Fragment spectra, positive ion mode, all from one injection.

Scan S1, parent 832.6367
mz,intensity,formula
133.087,3,
283.289,2,
313.309,3,C20H41O2+
314.318,2,
341.340,6,C22H45O2+
353.211,2,C23H29O3+
357.331,4,
397.244,2,C18H37O9+
591.344,3,
592.371,2,
815.608,15,C42H87O14+ (NH3 lost)
816.610,27,C41H86NO14+ (CH4 lost)
817.600,10,
832.630,100,C42H90NO14+ precursor
-> Ion formula probably C42H90NO14+. This scan alone may not settle the call. (p = 0.79). tR 32.6 min.

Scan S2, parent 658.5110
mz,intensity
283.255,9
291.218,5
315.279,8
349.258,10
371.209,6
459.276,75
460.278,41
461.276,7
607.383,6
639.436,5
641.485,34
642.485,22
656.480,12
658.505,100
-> Ion formula probably C33H72NO11+. This spectrum alone may not be enough to confirm it. tR 28.0 min.

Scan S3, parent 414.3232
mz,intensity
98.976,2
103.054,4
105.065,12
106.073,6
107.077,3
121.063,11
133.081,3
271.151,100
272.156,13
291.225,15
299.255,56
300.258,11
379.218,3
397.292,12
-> Ion formula probably C23H44NO5+. This scan alone may not settle the call. Some main peaks are unassigned, so the spectrum may be mixed. tR 26.0 min.

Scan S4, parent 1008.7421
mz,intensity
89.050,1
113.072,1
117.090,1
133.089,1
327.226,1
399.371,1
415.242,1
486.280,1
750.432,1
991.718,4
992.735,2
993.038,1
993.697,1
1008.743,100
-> Ion formula probably C50H106NO18+. This scan alone may not settle the call. tR 32.3 min.

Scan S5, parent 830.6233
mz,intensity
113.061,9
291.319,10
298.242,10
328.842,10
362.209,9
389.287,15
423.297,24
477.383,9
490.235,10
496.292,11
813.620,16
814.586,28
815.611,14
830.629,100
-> Small ions: 113.061 C6H9O2+. No confident formula. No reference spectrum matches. tR 28.7 min.

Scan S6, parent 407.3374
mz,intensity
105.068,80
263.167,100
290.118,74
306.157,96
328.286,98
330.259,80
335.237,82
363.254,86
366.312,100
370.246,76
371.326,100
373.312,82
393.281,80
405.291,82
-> Ion formula probably C22H47O6+. This ion alone may not settle the call. Some main peaks are unassigned, so the spectrum may be mixed. tR 27.4 min.

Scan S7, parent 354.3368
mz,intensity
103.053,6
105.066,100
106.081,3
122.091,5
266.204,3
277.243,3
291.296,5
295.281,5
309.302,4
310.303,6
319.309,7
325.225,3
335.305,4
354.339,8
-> Ion formula probably C22H44NO2+. Some main peaks are unassigned, so the spectrum may be mixed. tR 29.0 min.

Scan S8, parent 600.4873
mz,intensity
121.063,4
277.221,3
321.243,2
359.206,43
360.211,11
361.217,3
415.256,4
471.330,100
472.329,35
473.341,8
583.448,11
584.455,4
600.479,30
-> Formula candidates: C34H66NO7+ (70% of fragment height). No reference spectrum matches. tR 32.9 min.

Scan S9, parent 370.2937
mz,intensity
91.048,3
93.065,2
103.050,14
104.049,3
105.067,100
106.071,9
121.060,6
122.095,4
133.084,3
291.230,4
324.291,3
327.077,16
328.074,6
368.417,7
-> Ion formula probably C21H40NO4+. This scan alone may not settle the call. Some main peaks are unassigned, so the spectrum may be mixed. tR 26.1 min.

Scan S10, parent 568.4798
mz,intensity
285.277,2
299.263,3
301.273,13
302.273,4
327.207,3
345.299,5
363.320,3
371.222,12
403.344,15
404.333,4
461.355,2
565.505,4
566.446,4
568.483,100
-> Ion formula probably C30H66NO8+. This scan alone may not settle the call. tR 32.8 min.

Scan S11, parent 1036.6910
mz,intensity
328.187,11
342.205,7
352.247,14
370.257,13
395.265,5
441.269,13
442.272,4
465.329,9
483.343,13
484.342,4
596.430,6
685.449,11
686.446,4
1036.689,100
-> Tentatively Pumilacidin B, CC(C)CCCCCCCCCC1CC(=O)NC(CCC(=O)O)C(=O)NC(CC(C)C)C(=O)NC(CC(C)C)C(=O)NC(CC(C)C)C(=O)NC(CC(=O)O)C(=O)NC(CC(C)C)C(=O)NC(C(C)C)C(=O)O1 or a related isomer (C53H93N7O13, [M+H]+). (p = 0.51). tR 31.0 min.

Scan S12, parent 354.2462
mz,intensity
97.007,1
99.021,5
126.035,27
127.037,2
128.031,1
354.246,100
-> Ion formula probably C20H36NO2S+. This scan alone may not settle the call. tR 32.5 min.

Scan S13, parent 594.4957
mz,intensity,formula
145.122,100,C8H17O2+
146.121,9,
289.229,24,
295.193,5,
309.218,5,
310.308,8,
361.284,8,
433.361,9,
577.471,8,C32H65O8+ (NH3 lost)
578.485,5,
579.447,5,
581.443,7,
591.552,9,
592.563,13,
-> Ion C32H68NO8+, likely [M+NH4]+ of C32H64O8; structure open. Class: Organooxygen compounds. This scan alone may not settle the call. (p = 0.85). tR 31.8 min.
Ranked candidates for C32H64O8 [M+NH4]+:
1,6,11,16,21,26,31,36-octaoxacyclotetracontane, C1CCOCCCCOCCCCOCCCCOCCCCOCCCCOCCCCOCCCCOC1 34%
something else 66%

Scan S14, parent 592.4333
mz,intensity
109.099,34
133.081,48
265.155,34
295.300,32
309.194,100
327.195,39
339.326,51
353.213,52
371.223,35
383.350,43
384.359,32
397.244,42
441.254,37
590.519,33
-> Ion formula probably C31H63NO7P+. tR 32.3 min.

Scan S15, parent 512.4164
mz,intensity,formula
89.051,5,
133.082,9,
283.171,5,
301.272,23,
309.205,4,
310.203,3,
327.202,45,C14H31O8+
328.208,8,
407.323,5,
451.366,10,C24H51O7+ (C2H7NO lost)
495.387,100,C26H55O8+ (NH3 lost)
496.390,28,
497.375,5,
510.547,5,
-> Tentatively Dodecylheptaglycol, CCCCCCCCCCCCOCCOCCOCCOCCOCCOCCOCCO or a related isomer (C26H54O8, [M+NH4]+). Class: Organooxygen compounds. (p = 0.57). tR 27.2 min.
Ranked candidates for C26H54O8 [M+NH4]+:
Dodecylheptaglycol, CCCCCCCCCCCCOCCOCCOCCOCCOCCOCCOCCO 57%
something else 43%

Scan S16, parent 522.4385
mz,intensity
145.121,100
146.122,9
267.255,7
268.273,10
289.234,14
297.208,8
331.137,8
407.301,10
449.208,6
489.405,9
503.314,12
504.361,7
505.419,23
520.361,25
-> Ion formula probably C28H60NO7+. This scan alone may not settle the call. tR 29.5 min.

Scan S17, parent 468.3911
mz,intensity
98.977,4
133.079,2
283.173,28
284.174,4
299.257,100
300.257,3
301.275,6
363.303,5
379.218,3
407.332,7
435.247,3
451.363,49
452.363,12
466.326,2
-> Ion formula probably C24H54NO7+. This scan alone may not settle the call. Some main peaks are unassigned, so the spectrum may be mixed. tR 27.3 min.

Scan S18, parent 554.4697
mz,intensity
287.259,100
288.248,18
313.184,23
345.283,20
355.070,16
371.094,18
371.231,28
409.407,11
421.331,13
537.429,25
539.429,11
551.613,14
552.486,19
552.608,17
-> No confident formula. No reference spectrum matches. tR 30.4 min.

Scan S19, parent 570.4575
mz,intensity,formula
283.174,4,
327.204,6,C14H31O8+
371.229,100,C16H35O9+
372.233,13,
373.235,2,
455.334,3,
553.419,6,
570.458,14,C29H64NO9+ precursor
-> Ion formula probably C29H64NO9+. (p = 0.65). tR 28.4 min.
Ranked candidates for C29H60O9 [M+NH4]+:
CCCCCCCCCCCC(C)OCCOCCOCCOCCOCCOCCOCCOCCO 26%
CCCCCCCCCCC(CC)OCCOCCOCCOCCOCCOCCOCCOCCO (in silico) 3%
something else 71%

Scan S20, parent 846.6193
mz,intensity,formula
93.065,5,
283.266,100,C18H35O2+
284.269,49,
292.724,6,
321.778,5,
336.766,7,
358.756,6,
359.763,5,
381.262,5,C22H37O5+
496.275,11,
499.847,4,
625.262,5,
830.589,17,C45H85NO10P+ (CH4 lost)
846.628,26,C46H89NO10P+ precursor
-> Ion formula probably C46H89NO10P+. tR 30.8 min.

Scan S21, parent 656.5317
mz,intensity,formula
309.186,5,
313.307,16,
314.308,3,
353.218,3,
357.336,12,C22H45O3+
358.337,4,
371.229,3,
415.255,16,C18H39O10+
416.256,3,
595.472,4,
639.503,76,C34H71O10+ (NH3 lost)
640.503,32,C33H70NO10+ (CH4 lost)
641.504,8,
656.529,100,C34H74NO10+ precursor
-> Ion formula probably C34H74NO10+. Class: Organooxygen compounds. (p = 0.83). tR 32.9 min.

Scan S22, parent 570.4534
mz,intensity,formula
133.080,4,
255.236,5,
283.180,4,
299.256,12,
315.293,3,
327.205,5,
371.226,100,C16H35O9+
372.226,19,C15H34NO9+
373.234,4,
455.349,7,
456.363,4,
553.428,19,C29H61O9+ (NH3 lost)
554.427,6,C28H60NO9+ (CH4 lost)
570.458,18,C29H64NO9+ precursor
-> Ion formula probably C29H64NO9+. (p = 0.65). tR 28.2 min.
Ranked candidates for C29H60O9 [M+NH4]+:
CCCCCCCCCCCC(C)OCCOCCOCCOCCOCCOCCOCCOCCO 25%
CCCCCCCCCCC(CC)OCCOCCOCCOCCOCCOCCOCCOCCO (in silico) 3%
something else 72%

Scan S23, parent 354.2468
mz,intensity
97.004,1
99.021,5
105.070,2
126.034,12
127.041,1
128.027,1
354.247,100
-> Ion formula probably C20H36NO2S+. tR 32.4 min.

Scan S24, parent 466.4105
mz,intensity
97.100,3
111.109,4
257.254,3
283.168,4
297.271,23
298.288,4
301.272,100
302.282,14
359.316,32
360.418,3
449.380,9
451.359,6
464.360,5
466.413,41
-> Ion formula probably C25H56NO6+. This scan alone may not settle the call. Some main peaks are unassigned, so the spectrum may be mixed. tR 32.2 min.

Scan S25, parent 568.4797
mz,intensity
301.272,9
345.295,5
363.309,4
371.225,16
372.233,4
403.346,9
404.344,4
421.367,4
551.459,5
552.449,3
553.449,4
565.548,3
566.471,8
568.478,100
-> Ion formula probably C30H66NO8+. This scan alone may not settle the call. tR 32.8 min.

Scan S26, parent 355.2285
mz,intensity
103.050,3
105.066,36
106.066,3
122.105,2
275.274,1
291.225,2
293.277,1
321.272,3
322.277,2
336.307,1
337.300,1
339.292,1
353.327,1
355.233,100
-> Small ions: 106.066 C7H8N+, 103.050 C3H7N2O2+. No confident formula. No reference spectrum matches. tR 27.9 min.

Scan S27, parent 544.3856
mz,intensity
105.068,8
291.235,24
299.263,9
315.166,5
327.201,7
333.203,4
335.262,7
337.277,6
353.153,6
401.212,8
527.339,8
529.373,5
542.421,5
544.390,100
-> No confident formula. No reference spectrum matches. tR 28.3 min.

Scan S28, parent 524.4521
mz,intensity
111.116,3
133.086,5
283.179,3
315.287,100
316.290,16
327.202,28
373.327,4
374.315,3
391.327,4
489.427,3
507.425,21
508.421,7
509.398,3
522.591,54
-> Ion formula probably C28H62NO7+. Some main peaks are unassigned, so the spectrum may be mixed. tR 32.3 min.

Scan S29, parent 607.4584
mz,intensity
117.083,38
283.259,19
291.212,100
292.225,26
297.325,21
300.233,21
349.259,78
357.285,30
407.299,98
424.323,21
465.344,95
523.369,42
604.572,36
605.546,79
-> Likely siloxane background ion. This scan alone may not settle the call. (p = 0.90). tR 30.8 min.

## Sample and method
Organism: Niallia circulans
Acquired on: micrOTOF-Q II
Preparation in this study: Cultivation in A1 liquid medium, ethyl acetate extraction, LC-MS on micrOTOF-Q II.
Sample: medium: A1 liquid medium; extract: ethyl acetate; material: culture extract
Title: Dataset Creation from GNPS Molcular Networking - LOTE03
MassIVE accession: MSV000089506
